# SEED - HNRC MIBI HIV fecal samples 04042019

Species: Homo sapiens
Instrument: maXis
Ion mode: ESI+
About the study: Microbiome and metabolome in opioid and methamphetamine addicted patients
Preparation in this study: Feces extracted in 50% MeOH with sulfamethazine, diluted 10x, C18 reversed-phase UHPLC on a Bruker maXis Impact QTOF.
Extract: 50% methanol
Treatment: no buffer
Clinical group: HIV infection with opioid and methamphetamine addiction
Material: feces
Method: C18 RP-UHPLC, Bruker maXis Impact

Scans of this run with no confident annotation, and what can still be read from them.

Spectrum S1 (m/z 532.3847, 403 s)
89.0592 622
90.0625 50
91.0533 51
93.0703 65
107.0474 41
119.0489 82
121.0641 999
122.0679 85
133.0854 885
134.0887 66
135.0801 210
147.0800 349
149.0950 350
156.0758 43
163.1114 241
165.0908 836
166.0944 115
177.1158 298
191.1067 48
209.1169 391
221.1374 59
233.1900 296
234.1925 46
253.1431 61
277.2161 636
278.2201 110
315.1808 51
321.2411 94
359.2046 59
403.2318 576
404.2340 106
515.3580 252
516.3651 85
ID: Likely CC(C)(C)CC(C)(C)c1ccc(OCCOCCOCCOCCOCCOCCOCCO)cc1 (C28H50O8, [M+NH4]+). Likely class: Benzene and substituted derivatives. Estimated probability 0.75.
Structure candidates for C28H50O8 [M+NH4]+, most likely first: CC(C)(C)CC(C)(C)c1ccc(OCCOCCOCCOCCOCCOCCOCCO)cc1: 75% | something else: 25%
Assigned peaks: m/z 91.0533 C7H7+ | m/z 93.0703 C7H9+ | m/z 119.0489 C8H7O+ | m/z 121.0641 C8H9O+ | m/z 135.0801 C9H11O+ | m/z 147.0800 C10H11O+ | m/z 149.0950 C10H13O+ | m/z 163.1114 C11H15O+ | m/z 165.0908 C10H13O2+ | m/z 191.1067 C12H15O2+ | m/z 209.1169 C12H17O3+ | m/z 233.1900 C16H25O+ | m/z 253.1431 C14H21O4+ | m/z 277.2161 C18H29O2+ | m/z 315.1808 C16H27O6+ | m/z 359.2046 C18H31O7+ loss of C10H23NO | m/z 403.2318 C20H35O8+ loss of C8H19N | m/z 515.3580 C28H51O8+ loss of NH3

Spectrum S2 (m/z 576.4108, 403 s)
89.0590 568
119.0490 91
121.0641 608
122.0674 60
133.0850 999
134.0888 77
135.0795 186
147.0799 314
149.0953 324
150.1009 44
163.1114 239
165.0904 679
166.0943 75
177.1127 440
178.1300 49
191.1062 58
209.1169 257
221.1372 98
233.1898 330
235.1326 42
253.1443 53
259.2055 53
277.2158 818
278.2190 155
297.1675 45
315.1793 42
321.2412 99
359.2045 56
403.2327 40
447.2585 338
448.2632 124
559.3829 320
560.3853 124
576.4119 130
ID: [M+NH4]+ of C30H54O9; best candidate, uncertain: Anapoe-X-114, CC(C)(C)CC(C)(C)c1ccc(OCCOCCOCCOCCOCCOCCOCCOCCO)cc1. Estimated probability 0.58.
Structure candidates for C30H54O9 [M+NH4]+, most likely first: Anapoe-X-114, CC(C)(C)CC(C)(C)c1ccc(OCCOCCOCCOCCOCCOCCOCCOCCO)cc1: 58% | something else: 42%
Assigned peaks: m/z 89.0590 C4H9O2+ | m/z 119.0490 C8H7O+ | m/z 121.0641 C8H9O+ | m/z 133.0850 C6H13O3+ | m/z 135.0795 C9H11O+ | m/z 147.0799 C10H11O+ | m/z 149.0953 C10H13O+ | m/z 163.1114 C11H15O+ | m/z 165.0904 C10H13O2+ | m/z 191.1062 C12H15O2+ | m/z 209.1169 C12H17O3+ | m/z 221.1372 C10H21O5+ | m/z 233.1898 C16H25O+ | m/z 235.1326 C14H19O3+ | m/z 259.2055 C18H27O+ | m/z 277.2158 C18H29O2+ | m/z 297.1675 C16H25O5+ | m/z 315.1793 C16H27O6+ | m/z 359.2045 C18H31O7+ | m/z 403.2327 C20H35O8+ loss of C10H23NO | m/z 447.2585 C22H39O9+ loss of C8H19N | m/z 559.3829 C30H55O9+ loss of NH3 | m/z 576.4119 C30H58NO9+ precursor

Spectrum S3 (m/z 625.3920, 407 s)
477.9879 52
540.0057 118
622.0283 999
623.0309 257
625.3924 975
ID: The ion is C32H58NaO10+. This ion alone may not settle the call. Much of the strong signal is not assigned to this ion.

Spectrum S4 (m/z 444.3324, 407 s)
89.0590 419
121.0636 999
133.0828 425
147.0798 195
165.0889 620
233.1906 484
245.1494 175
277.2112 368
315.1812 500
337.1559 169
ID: [M+NH4]+ of C24H42O6; best candidate, uncertain: CC(C)(C)CC(C)(C)c1ccc(OCCOCCOCCOCCOCCO)cc1. Likely class: Benzene and substituted derivatives. Estimated probability 0.67.
Structure candidates for C24H42O6 [M+NH4]+, most likely first: CC(C)(C)CC(C)(C)c1ccc(OCCOCCOCCOCCOCCO)cc1: 67% | CCCCCC(C)(C)c1ccc(OCCOCCOCCOCCOCCO)cc1: 4% | something else: 29%
Assigned peaks: m/z 121.0636 C8H9O+ | m/z 147.0798 C10H11O+ | m/z 233.1906 C16H25O+ | m/z 315.1812 C16H27O6+ loss of C8H19N

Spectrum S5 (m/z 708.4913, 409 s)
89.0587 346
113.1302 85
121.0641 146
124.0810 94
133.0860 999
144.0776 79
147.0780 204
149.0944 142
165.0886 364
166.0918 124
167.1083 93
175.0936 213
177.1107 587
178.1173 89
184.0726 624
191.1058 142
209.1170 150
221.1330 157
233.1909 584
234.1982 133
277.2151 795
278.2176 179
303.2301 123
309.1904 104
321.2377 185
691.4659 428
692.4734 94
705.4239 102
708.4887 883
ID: Losses from the precursor: NH3 to 691.4659. Small ions: 133.0860 C6H13O3+, 89.0587 C4H9O2+. Often a marker: 133.0860 (polyethylene glycol unit), 89.0587 (polyethylene glycol unit); isomers are possible. No confident formula. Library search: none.

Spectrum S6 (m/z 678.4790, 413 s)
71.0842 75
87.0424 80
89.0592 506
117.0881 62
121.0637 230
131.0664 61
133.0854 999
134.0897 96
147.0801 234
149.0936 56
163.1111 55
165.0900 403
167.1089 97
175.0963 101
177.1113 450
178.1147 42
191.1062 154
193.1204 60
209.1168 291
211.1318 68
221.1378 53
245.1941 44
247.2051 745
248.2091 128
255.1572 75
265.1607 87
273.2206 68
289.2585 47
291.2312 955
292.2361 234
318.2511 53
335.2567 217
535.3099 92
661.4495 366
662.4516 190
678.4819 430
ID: [M+NH4]+ of C35H64O11; a weak lead is CCCCCCCCCc1ccc(OCCOCCOCCOCCOCCOCCOCCOCCOCCOCCO)cc1 or something close to it. Estimated probability 0.51.
Structure candidates for C35H64O11 [M+NH4]+, most likely first: CCCCCCCCCc1ccc(OCCOCCOCCOCCOCCOCCOCCOCCOCCOCCO)cc1: 27% | CCCCCCC(C)(C)c1ccc(OCCOCCOCCOCCOCCOCCOCCOCCOCCOCCO)cc1: 16% | CC(C)CC(C)CC(C)c1ccc(OCCOCCOCCOCCOCCOCCOCCOCCOCCOCCO)cc1: 4% | something else: 53%
Assigned peaks: m/z 71.0842 C5H11+ | m/z 89.0592 C4H9O2+ | m/z 121.0637 C8H9O+ | m/z 133.0854 C6H13O3+ | m/z 147.0801 C10H11O+ | m/z 163.1111 C11H15O+ | m/z 165.0900 C10H13O2+ | m/z 175.0963 C8H15O4+ | m/z 177.1113 C8H17O4+ | m/z 191.1062 C12H15O2+ | m/z 193.1204 C12H17O2+ | m/z 209.1168 C12H17O3+ | m/z 211.1318 C12H19O3+ | m/z 221.1378 C10H21O5+ | m/z 247.2051 C17H27O+ | m/z 255.1572 C14H23O4+ | m/z 273.2206 C19H29O+ | m/z 291.2312 C19H31O2+ | m/z 335.2567 C21H35O3+ | m/z 535.3099 C26H47O11+ loss of C9H21N | m/z 661.4495 C35H65O11+ loss of NH3 | m/z 678.4819 C35H68NO11+ precursor

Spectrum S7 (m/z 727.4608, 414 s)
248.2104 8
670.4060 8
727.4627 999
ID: [M+Na]+ of C37H68O12; best candidate, uncertain: CCCCCCCCCc1ccc(OCCOCCOCCOCCOCCOCCOCCOCCOCCOCCOCCO)cc1. This ion alone may not settle the call. Estimated probability 0.61.

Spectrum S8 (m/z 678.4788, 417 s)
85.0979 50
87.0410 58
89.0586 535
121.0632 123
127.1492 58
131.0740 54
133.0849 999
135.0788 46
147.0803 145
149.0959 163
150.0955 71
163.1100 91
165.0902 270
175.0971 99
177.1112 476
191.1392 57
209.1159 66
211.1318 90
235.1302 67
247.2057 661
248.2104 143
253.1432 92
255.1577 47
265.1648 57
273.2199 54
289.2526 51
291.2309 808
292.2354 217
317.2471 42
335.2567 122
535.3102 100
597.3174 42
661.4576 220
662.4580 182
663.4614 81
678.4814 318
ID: [M+NH4]+ of C35H64O11; a weak lead is CCCCCCCCCc1ccc(OCCOCCOCCOCCOCCOCCOCCOCCOCCOCCO)cc1 or something close to it. Estimated probability 0.51.
Structure candidates for C35H64O11 [M+NH4]+, most likely first: CCCCCCCCCc1ccc(OCCOCCOCCOCCOCCOCCOCCOCCOCCOCCO)cc1: 27% | CCCCCCC(C)(C)c1ccc(OCCOCCOCCOCCOCCOCCOCCOCCOCCOCCO)cc1: 16% | CC(C)CC(C)CC(C)c1ccc(OCCOCCOCCOCCOCCOCCOCCOCCOCCOCCO)cc1: 4% | something else: 53%
Assigned peaks: m/z 89.0586 C4H9O2+ | m/z 121.0632 C8H9O+ | m/z 133.0849 C6H13O3+ | m/z 135.0788 C9H11O+ | m/z 147.0803 C10H11O+ | m/z 149.0959 C10H13O+ | m/z 163.1100 C11H15O+ | m/z 165.0902 C10H13O2+ | m/z 177.1112 C8H17O4+ | m/z 209.1159 C12H17O3+ | m/z 211.1318 C12H19O3+ | m/z 247.2057 C17H27O+ | m/z 253.1432 C14H21O4+ | m/z 255.1577 C14H23O4+ | m/z 265.1648 C12H25O6+ | m/z 273.2199 C19H29O+ | m/z 289.2526 C20H33O+ | m/z 291.2309 C19H31O2+ | m/z 317.2471 C21H33O2+ | m/z 335.2567 C21H35O3+ | m/z 535.3102 C26H47O11+ loss of C9H21N | m/z 678.4814 C35H68NO11+ precursor

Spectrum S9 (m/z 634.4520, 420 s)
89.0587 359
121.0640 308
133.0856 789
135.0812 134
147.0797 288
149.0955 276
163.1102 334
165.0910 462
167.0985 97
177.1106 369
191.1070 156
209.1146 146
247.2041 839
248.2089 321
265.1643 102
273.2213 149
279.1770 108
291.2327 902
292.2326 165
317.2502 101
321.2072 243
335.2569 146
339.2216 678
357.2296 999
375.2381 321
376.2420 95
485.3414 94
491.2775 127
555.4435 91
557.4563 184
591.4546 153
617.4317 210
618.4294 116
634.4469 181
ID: The ion is C33H64NO10+. Likely class: Phenol ethers. Estimated probability 1.00.
Assigned peaks: m/z 89.0587 C4H9O2+ | m/z 121.0640 C8H9O+ | m/z 133.0856 C6H13O3+ | m/z 147.0797 C10H11O+ | m/z 149.0955 C10H13O+ | m/z 163.1102 C11H15O+ | m/z 165.0910 C10H13O2+ | m/z 177.1106 C8H17O4+ | m/z 191.1070 C12H15O2+ | m/z 247.2041 C17H27O+ | m/z 265.1643 C12H25O6+ | m/z 273.2213 C19H29O+ | m/z 291.2327 C19H31O2+ | m/z 321.2072 C22H27NO+• | m/z 335.2569 C21H35O3+ | m/z 375.2381 C19H35O7+ | m/z 634.4469 C33H64NO10+ precursor

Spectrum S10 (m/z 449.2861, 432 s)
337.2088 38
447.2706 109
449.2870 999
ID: Tentative composition C24H42NaO6+. This ion alone may not settle the call.

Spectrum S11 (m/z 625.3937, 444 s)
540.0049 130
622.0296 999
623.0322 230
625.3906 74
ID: Tentative composition C32H58NaO10+. This ion alone may not settle the call. Much of the strong signal is not assigned to this ion.

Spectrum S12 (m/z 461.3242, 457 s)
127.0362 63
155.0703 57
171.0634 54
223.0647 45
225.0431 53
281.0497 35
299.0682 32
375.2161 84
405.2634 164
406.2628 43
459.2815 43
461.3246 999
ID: The ion is C26H46NaO5+. This scan alone may not settle the call.

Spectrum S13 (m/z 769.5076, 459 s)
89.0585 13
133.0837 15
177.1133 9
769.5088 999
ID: Tentative composition C40H74NaO12+. This ion alone may not settle the call.

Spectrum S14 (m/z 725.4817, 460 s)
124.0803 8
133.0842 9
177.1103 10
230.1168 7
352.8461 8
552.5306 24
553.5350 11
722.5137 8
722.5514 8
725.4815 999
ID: Tentative composition C38H70NaO11+. This ion alone may not settle the call.

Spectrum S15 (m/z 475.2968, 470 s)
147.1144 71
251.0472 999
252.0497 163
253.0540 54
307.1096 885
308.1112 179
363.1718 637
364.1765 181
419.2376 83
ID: Ion C28H44O4P+, likely [M+H]+ of C28H43O4P; structure open. Likely class: Organic phosphoric acids and derivatives. Estimated probability 0.90.
Structure candidates for C28H43O4P [M+H]+, most likely first: bis(2,4-ditert-butylphenyl) hydrogen phosphate, CC(C)(C)c1ccc(OP(=O)(O)Oc2ccc(C(C)(C)C)cc2C(C)(C)C)c(C(C)(C)C)c1: 30% | bis(2,6-ditert-butylphenyl) hydrogen phosphate, CC(C)(C)c1cccc(C(C)(C)C)c1OP(=O)(O)Oc1c(C(C)(C)C)cccc1C(C)(C)C: 7% | CC(C)(C)CC(C)(C)c1ccc(OP(=O)(O)Oc2ccc(C(C)(C)CC(C)(C)C)cc2)cc1: 4% | bis(3,5-ditert-butylphenyl) hydrogen phosphate, CC(C)(C)c1cc(OP(=O)(O)Oc2cc(C(C)(C)C)cc(C(C)(C)C)c2)cc(C(C)(C)C)c1: 3% | something else: 56%
Assigned peaks: m/z 307.1096 C16H20O4P+ loss of C12H24 | m/z 363.1718 C20H28O4P+ loss of C8H16

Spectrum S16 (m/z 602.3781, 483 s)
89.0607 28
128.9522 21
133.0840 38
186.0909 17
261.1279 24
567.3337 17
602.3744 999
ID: Tentative composition C27H56NO13+. This scan alone may not settle the call.
